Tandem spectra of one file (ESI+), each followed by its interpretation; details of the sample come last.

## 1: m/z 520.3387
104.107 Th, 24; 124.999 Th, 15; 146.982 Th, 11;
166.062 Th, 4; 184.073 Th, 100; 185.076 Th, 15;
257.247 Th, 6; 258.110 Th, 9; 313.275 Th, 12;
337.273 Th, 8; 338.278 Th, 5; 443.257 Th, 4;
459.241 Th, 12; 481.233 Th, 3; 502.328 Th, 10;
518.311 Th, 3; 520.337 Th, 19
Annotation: Ion C26H51NO7P+, likely [M+H]+ of C26H50NO7P; structure open. tR 510 s.
Peak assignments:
  520.337 = C26H51NO7P+ precursor
  502.328 = C26H49NO6P+
  443.257 = C23H40O6P+
  337.273 = C21H37O3+
  313.275 = C19H37O3+
  257.247 = C16H33O2+
  184.073 = C5H15NO4P+
  124.999 = C2H6O4P+
  104.107 = C5H14NO+

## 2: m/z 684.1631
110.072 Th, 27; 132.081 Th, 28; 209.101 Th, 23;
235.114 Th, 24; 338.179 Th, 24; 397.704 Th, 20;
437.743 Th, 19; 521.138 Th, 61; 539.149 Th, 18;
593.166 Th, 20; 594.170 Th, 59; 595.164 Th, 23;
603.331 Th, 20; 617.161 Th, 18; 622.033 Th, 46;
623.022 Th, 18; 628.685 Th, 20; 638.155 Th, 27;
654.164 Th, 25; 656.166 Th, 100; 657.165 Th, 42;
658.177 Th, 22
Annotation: Mass differences fit CO to 656.166, CH2O2 to 638.155. Low-mass fragments fit 132.081 C9H10N+. tR 433 s.

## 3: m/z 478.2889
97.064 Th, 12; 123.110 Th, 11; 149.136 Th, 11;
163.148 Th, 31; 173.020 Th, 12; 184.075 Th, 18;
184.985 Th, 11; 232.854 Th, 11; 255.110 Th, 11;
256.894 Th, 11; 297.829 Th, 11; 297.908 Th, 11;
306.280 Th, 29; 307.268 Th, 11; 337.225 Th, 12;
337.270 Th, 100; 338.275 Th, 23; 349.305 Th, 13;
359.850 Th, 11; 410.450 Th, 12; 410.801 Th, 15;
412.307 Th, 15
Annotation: The ion is C23H45NO7P+. A better scan would help confirm this. tR 502 s.

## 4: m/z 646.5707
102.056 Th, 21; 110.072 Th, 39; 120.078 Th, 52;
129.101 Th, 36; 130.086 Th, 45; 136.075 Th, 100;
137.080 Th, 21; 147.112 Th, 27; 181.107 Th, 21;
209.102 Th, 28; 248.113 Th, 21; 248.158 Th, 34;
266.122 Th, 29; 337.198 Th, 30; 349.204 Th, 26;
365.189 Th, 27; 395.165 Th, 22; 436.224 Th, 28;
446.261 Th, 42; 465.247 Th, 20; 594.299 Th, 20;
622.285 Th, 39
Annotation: Low-mass fragments fit 147.112 C6H15N2O2+, 102.056 C4H8NO2+. tR 347 s.

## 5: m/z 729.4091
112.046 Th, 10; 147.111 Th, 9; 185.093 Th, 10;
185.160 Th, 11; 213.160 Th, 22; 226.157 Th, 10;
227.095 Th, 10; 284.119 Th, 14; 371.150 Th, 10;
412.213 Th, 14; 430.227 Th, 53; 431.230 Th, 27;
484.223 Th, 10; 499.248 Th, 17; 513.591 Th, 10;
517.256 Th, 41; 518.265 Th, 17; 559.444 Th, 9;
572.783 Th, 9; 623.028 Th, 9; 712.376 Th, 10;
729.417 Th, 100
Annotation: Ion C32H57N8O11+, likely [M+H]+ of C32H56N8O11; structure open. A better scan would help confirm this. tR 55 s.
Peak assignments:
  729.417 = C32H57N8O11+ precursor
  412.213 = C13H30N7O8+
  226.157 = C16H20N+
  213.160 = C11H21N2O2+
Possible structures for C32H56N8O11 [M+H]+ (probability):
  CC(C)CC(NC(=O)C(N)C(C)C)C(=O)NC(CO)C(=O)N1CCCC1C(=O)NC(C)C(=O)NC(CC(=O)O)C(=O)NC(CCCCN)C(=O)O: 0.26
  other: 0.74

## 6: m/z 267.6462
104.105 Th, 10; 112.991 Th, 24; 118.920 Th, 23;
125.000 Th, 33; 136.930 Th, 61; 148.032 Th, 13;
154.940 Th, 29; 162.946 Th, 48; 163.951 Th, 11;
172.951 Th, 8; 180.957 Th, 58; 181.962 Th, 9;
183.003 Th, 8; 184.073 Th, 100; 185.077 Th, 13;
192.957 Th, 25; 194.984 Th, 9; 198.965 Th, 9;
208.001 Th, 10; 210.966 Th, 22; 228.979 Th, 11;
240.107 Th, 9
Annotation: Likely inorganic or metal-containing ion. A better scan would help confirm this. tR 517 s.

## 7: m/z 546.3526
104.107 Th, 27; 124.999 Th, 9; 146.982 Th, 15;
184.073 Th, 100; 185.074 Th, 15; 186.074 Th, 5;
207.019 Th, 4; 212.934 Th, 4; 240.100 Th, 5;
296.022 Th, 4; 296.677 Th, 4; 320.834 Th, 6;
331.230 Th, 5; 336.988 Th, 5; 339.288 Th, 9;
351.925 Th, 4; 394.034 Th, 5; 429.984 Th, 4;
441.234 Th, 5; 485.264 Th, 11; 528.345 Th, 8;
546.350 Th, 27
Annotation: Ion C28H53NO7P+, likely [M+H]+ of C28H52NO7P; structure open. Class: Glycerophospholipids. tR 524 s.
Peak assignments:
  546.350 = C28H53NO7P+ precursor
  528.345 = C28H51NO6P+
  339.288 = C21H39O3+
  207.019 = C10H8O3P+
  186.074 = C8H12NO4+
  184.073 = C5H15NO4P+
  124.999 = C2H6O4P+
  104.107 = C5H14NO+

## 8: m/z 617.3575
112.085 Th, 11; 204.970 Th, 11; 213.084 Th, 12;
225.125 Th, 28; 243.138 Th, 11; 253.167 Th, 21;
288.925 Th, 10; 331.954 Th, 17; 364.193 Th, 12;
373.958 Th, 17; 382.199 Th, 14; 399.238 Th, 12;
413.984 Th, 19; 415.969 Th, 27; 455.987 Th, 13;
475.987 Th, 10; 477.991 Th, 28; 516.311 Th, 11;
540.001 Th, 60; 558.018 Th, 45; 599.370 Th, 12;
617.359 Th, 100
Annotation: Best ion formula, uncertain: C26H49N8O9+. A better scan would help confirm this. Some main peaks are unassigned, so the spectrum may be mixed. tR 189 s.

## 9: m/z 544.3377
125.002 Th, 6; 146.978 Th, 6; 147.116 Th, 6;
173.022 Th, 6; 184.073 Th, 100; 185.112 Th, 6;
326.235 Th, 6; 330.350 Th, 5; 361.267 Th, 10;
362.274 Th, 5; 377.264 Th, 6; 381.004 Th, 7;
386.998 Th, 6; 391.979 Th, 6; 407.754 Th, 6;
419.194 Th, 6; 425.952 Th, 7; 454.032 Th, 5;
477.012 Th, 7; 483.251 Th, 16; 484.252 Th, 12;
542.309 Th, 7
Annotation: Ion C28H51NO7P+, likely [M+H]+ of C28H50NO7P; structure open. Class: Glycerophospholipids. tR 503 s.
Peak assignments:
  377.264 = C23H37O4+
  184.073 = C5H15NO4P+
  147.116 = C11H15+

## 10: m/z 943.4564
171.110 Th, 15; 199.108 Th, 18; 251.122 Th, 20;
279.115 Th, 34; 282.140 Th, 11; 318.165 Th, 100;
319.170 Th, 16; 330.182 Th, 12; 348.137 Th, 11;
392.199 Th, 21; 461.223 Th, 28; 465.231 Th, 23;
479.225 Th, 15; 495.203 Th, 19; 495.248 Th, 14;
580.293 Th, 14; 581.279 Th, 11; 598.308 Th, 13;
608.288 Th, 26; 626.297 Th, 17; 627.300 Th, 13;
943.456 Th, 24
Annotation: Best ion formula, uncertain: C45H67N8O12S+. tR 310 s.
Peak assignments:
  943.456 = C45H67N8O12S+ precursor
  282.140 = C8H20N5O6+

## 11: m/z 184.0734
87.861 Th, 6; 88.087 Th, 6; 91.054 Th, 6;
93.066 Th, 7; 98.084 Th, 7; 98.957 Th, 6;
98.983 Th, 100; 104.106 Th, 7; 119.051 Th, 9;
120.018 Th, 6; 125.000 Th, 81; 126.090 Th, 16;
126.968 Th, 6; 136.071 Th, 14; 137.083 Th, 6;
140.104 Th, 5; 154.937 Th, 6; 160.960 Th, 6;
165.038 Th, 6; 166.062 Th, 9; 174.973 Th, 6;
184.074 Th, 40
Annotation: The ion is C5H15NO4P+. A better scan would help confirm this. tR 18 s.
Peak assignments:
  184.074 = C5H15NO4P+ precursor
  166.062 = C5H13NO3P+
  125.000 = C2H6O4P+
  104.106 = C5H14NO+
  98.983 = H4O4P+

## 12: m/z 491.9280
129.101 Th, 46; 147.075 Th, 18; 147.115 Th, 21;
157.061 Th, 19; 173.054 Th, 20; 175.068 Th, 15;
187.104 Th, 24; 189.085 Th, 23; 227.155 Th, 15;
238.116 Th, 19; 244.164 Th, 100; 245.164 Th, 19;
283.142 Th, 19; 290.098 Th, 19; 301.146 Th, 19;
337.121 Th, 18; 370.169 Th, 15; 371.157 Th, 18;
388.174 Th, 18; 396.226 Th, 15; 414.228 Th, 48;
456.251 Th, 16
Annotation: Low-mass fragments fit 173.054 C6H9N2O4+, 147.075 C5H11N2O3+. tR 211 s.

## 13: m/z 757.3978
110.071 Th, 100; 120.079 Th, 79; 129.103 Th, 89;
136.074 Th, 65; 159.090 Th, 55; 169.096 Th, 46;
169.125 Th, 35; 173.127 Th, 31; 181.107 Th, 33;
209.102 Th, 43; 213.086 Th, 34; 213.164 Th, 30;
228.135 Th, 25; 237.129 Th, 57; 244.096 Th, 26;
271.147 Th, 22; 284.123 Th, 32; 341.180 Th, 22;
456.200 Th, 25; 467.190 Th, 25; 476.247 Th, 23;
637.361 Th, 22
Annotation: Ranked ion formulas (unconfirmed): C34H57N6O13+ 0.36. Low-mass fragments fit 129.103 C6H13N2O+. tR 421 s.

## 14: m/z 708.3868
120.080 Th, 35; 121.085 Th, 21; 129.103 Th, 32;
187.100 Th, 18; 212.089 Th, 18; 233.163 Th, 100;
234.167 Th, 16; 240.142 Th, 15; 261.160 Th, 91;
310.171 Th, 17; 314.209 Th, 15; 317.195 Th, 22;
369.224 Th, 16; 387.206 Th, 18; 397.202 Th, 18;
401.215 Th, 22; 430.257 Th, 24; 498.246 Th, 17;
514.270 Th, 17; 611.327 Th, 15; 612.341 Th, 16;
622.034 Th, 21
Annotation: Low-mass fragments fit 129.103 C6H13N2O+, 121.085 C5H13O3+, 120.080 C8H10N+. Often a marker: 120.080 (phenylalanine immonium); isomers are possible. tR 288 s.

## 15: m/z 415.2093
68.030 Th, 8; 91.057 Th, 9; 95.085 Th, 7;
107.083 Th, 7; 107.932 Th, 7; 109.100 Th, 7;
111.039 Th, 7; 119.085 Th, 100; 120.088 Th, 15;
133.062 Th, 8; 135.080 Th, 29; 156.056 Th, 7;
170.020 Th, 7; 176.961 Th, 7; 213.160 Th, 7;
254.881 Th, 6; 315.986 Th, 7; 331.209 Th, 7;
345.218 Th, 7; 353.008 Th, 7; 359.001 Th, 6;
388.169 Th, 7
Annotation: Best ion formula, uncertain: C24H31O6+. tR 463 s.
Peak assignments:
  135.080 = C9H11O+
  119.085 = C9H11+
  109.100 = C8H13+
  95.085 = C7H11+

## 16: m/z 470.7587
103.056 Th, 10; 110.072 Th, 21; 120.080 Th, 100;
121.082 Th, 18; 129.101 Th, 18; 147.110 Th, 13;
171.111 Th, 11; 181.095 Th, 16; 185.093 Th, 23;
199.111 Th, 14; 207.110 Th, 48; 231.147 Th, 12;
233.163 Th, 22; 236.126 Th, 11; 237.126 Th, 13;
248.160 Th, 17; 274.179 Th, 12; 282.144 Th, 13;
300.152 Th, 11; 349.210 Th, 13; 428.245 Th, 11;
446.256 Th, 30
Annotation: Low-mass fragments fit 120.080 C8H10N+. Often a marker: 120.080 (phenylalanine immonium); isomers are possible. tR 251 s.

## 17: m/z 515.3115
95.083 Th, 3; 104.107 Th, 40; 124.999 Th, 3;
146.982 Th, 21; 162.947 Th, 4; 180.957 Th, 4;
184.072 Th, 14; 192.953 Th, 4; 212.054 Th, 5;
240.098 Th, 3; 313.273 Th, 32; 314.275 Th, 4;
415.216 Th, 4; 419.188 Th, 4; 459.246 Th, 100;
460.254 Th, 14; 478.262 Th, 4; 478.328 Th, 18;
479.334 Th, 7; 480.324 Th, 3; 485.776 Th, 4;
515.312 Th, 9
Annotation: Mass differences fit C4H8 to 459.246. Low-mass fragments fit 104.107 C5H14NO+. Often a marker: 104.107 (choline); isomers are possible. tR 517 s.

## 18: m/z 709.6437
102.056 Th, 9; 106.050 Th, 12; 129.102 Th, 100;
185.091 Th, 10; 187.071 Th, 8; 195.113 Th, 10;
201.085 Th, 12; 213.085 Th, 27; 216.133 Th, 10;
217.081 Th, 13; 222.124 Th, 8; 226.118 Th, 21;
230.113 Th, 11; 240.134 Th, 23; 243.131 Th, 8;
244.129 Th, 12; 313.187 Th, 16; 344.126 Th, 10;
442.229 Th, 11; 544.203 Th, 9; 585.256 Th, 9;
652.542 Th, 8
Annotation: Ranked ion formulas (unconfirmed): C43H85N2O5+ 0.34. Low-mass fragments fit 106.050 C3H8NO3+, 102.056 C4H8NO2+. tR 227 s.

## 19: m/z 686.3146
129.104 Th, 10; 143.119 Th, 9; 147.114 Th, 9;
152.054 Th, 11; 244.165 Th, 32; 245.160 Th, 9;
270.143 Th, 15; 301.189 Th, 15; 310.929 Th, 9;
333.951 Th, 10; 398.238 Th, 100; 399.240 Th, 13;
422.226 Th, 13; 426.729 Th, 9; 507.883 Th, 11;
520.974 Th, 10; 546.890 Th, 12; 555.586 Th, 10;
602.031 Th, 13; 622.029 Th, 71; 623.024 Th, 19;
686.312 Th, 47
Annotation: Ion C29H48N7O10S+, likely [M+H]+ of C29H47N7O10S; structure open. A better scan would help confirm this. tR 135 s.
Peak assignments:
  686.312 = C29H48N7O10S+ precursor
  301.189 = C18H25N2O2+
  245.160 = C10H21N4O3+
  244.165 = C11H22N3O3+
  152.054 = C4H10NO5+
  147.114 = C6H15N2O2+
Possible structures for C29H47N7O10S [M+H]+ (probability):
  CSCCC(NC(C)=O)C(=O)NC(CC(=O)O)C(=O)N1CCCC1C(=O)NCC(=O)N1CCCC1C(=O)NC(CCCCN)C(=O)O (in silico): 0.17
  other: 0.83

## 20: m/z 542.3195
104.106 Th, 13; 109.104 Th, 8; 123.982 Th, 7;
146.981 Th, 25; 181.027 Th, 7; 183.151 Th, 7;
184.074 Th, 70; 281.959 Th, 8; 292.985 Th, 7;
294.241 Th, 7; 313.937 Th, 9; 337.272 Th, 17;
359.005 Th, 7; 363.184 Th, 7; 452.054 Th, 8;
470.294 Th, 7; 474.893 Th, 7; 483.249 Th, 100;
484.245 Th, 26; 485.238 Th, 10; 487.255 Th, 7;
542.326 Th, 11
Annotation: Likely the lipid LPC 18:2 (C26H50NO7P, [M+Na]+). Another ion of the same compound would help confirm this. tR 506 s.
Peak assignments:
  542.326 = C26H50NNaO7P+ precursor
  484.245 = C22H40NNaO7P+
  483.249 = C23H41NaO7P+
  146.981 = C2H5NaO4P+
  104.106 = C5H14NO+

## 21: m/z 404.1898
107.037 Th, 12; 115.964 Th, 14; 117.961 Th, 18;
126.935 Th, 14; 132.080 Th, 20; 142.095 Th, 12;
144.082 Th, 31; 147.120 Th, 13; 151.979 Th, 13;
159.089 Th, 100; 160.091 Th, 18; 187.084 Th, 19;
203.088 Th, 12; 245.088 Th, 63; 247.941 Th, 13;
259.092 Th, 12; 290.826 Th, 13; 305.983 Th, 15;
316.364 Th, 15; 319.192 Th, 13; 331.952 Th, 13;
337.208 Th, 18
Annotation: Best ion formula, uncertain: C19H26N5O5+. A better scan would help confirm this. tR 126 s.

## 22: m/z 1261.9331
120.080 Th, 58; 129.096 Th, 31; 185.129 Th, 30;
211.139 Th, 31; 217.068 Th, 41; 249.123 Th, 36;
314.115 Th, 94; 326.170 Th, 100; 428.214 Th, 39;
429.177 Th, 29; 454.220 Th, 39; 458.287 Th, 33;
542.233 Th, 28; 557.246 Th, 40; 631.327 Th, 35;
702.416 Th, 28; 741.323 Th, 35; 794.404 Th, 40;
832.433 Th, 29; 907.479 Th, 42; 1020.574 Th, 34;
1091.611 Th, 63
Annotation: Low-mass fragments fit 120.080 C8H10N+. Often a marker: 120.080 (phenylalanine immonium); isomers are possible. tR 478 s.

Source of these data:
Organism or sample type: Homo sapiens
MS platform: maXis
Preparation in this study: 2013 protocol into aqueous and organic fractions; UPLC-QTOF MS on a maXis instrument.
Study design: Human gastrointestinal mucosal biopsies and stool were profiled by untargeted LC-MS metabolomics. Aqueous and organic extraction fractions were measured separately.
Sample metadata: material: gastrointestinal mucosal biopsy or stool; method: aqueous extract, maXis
Study: Human dataset
Keywords: Human, Gastrointestinal tract
Repository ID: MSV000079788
